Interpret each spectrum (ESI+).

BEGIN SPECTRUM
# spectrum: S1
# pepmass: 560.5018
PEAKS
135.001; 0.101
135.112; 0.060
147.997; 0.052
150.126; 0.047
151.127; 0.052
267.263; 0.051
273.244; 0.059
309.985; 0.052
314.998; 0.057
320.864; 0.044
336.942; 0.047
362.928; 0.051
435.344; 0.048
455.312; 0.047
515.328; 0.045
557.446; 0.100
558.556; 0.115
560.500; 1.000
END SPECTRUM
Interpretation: Composition C34H67NNaO3+; not identified further. Another ion of the same compound would help confirm this. RT = 827 s

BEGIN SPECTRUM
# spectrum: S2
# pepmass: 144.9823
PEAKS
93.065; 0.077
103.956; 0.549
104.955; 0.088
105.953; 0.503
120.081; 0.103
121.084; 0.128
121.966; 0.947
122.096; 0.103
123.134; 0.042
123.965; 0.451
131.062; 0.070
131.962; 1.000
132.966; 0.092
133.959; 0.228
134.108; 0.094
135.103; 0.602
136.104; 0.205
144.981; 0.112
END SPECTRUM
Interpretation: Likely inorganic or metal-containing ion. (p = 0.80). RT = 828 s

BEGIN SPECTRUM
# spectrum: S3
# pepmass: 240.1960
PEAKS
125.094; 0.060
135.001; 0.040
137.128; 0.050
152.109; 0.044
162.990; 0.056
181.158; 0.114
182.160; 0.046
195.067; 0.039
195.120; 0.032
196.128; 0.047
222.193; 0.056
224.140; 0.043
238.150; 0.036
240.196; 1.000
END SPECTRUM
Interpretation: Best ion formula, uncertain: C14H26NO2+. This scan alone may not settle the call. RT = 832 s

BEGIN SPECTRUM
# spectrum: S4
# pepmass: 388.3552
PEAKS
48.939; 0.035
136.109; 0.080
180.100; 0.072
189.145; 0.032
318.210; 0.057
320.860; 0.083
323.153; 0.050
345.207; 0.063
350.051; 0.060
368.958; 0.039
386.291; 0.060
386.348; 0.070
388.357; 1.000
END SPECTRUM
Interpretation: Best ion formula, uncertain: C24H47NNaO+. Another ion of the same compound would help confirm this. RT = 834 s

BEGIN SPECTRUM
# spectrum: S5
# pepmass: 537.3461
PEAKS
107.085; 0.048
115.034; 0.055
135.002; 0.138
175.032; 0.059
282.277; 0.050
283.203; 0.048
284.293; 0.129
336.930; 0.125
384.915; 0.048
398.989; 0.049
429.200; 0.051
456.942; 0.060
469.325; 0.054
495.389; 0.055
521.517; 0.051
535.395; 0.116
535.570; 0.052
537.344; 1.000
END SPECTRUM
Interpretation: Best ion formula, uncertain: C28H50NaO8+. The call may need more than this one scan. RT = 834 s

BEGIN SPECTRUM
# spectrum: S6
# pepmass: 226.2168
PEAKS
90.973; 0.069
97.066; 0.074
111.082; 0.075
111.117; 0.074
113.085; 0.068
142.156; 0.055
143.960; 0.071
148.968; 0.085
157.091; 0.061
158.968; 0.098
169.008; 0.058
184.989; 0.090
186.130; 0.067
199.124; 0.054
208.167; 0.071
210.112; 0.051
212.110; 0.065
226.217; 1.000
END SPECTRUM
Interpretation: Best ion formula, uncertain: C14H28NO+. This scan alone may not settle the call. RT = 837 s

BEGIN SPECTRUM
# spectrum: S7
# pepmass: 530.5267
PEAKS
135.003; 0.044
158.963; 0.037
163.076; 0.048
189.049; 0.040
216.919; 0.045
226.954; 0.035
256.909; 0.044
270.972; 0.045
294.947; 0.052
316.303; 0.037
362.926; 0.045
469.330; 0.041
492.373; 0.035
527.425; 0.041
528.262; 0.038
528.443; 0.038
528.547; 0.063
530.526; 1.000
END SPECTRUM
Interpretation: Best ion formula, uncertain: C34H69NNaO+. Another ion of the same compound would help confirm this. RT = 839 s

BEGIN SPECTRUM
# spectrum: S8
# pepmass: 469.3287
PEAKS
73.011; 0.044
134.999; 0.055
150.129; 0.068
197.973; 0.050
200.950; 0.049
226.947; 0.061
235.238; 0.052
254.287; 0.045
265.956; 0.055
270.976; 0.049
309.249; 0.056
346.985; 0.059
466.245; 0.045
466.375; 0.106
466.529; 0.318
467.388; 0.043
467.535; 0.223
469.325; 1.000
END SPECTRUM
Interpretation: Best ion formula, uncertain: C28H46NaO4+. Another ion of the same compound would help confirm this. RT = 840 s

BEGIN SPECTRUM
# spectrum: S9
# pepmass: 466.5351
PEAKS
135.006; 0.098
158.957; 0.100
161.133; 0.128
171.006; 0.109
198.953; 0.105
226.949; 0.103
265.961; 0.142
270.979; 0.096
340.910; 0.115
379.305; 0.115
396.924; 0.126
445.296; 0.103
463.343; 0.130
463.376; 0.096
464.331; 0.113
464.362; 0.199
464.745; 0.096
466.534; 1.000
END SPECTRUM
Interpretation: Best ion formula, uncertain: C32H68N+. This scan alone may not settle the call. RT = 841 s

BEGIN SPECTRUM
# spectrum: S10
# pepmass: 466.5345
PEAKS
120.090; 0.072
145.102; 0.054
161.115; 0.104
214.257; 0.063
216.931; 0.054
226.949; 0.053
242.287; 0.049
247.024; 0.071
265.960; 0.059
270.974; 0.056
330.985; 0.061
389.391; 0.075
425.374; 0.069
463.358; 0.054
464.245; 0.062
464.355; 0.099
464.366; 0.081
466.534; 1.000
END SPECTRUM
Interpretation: Best ion formula, uncertain: C32H68N+. This scan alone may not settle the call. RT = 842 s

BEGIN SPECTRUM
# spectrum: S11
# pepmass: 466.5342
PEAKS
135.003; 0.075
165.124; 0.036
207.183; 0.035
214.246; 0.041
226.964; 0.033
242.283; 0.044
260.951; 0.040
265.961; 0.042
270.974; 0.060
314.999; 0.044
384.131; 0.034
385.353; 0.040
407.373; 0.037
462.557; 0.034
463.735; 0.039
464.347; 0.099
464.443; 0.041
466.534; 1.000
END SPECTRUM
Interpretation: Best ion formula, uncertain: C32H68N+. This scan alone may not settle the call. RT = 848 s

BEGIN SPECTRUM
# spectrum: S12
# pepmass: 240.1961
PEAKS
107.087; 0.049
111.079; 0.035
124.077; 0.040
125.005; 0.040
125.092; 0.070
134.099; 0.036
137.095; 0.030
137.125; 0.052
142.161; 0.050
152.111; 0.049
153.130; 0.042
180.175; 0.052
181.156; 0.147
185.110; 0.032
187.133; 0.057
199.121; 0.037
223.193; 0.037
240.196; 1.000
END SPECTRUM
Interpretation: Best ion formula, uncertain: C14H26NO2+. This scan alone may not settle the call. RT = 863 s

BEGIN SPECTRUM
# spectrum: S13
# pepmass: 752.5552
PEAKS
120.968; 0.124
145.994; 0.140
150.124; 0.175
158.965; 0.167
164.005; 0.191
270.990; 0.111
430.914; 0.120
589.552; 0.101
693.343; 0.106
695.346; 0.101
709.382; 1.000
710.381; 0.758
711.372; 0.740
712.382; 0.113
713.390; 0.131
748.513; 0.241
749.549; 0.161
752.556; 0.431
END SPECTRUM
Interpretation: Best ion formula, uncertain: C41H80NNaO7P+. Another ion of the same compound would help confirm this. Much of the strong signal is not assigned to this ion. RT = 870 s

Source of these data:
Source: Veillonella oral taxon 158
MS platform: maXis
Preparation in this study: Biofilm ethyl acetate extraction, then acetonitrile/methanol; UHPLC Kinetex C18 with maXis qTOF, positive ESI, m/z 100-2000, data-dependent MS/MS.
Material: biofilm extract
Study: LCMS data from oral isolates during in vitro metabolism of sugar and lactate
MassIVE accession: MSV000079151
